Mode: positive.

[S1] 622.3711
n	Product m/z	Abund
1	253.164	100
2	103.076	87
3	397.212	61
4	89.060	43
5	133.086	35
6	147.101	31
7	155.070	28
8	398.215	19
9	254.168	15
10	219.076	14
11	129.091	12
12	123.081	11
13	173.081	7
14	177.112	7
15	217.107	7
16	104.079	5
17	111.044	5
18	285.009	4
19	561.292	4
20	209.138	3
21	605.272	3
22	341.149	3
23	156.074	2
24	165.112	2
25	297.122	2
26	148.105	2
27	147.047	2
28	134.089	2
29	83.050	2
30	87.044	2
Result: Candidate ion formulas, none certain: C30H57NO10P+, score 0.11. Small ions: 89.060 C4H9O2+. Commonly read as 89.060 (polyethylene glycol unit), though other structures fit. Eluted at 6.2 min.

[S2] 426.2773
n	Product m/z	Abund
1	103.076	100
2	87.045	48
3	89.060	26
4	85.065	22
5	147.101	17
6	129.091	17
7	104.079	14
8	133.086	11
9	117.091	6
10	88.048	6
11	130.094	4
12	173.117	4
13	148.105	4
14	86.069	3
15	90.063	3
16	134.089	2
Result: Likely formula C20H40O9 ([M+H]+, ion C20H41O9+). Likely class: Organooxygen compounds. What was isolated is the M+1 isotope of that ion. (p = 0.87). Eluted at 3.3 min.

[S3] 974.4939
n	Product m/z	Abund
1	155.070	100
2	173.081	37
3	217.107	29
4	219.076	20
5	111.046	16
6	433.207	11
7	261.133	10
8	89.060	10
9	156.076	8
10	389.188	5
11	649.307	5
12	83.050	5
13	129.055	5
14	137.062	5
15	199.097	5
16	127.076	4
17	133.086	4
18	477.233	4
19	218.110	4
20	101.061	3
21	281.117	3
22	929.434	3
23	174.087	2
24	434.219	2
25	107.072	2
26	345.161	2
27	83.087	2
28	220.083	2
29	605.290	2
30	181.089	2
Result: Small ions: 111.046 C6H7O2+, 89.060 C4H9O2+. Eluted at 5.2 min.

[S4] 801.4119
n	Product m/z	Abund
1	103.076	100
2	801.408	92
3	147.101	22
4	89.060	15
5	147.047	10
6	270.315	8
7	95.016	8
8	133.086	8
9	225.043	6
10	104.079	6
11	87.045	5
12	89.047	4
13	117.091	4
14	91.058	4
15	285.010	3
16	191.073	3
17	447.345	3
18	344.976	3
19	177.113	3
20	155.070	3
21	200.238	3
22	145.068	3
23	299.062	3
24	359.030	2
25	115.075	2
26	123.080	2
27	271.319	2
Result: Small ions: 89.060 C4H9O2+, 87.045 C4H7O2+. Eluted at 8.3 min.

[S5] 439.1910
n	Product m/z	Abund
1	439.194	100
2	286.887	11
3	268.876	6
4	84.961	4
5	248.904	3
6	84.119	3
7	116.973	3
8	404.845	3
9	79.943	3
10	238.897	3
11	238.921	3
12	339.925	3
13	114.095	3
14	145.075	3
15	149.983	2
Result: Tentative composition C20H32NaO9+. Another ion of the same compound would help confirm this. Eluted at 11.0 min.

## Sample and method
Organism: Homo sapiens
Instrument: Q Exactive
Study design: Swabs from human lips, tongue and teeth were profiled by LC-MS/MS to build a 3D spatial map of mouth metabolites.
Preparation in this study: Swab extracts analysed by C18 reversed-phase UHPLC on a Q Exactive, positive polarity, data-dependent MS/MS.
Method: C18 RP-UHPLC, Q Exactive, positive mode
Material: mouth swab
Dataset: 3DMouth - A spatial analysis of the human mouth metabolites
Tags: Human, Swab, Mouth, Teeth
Accession: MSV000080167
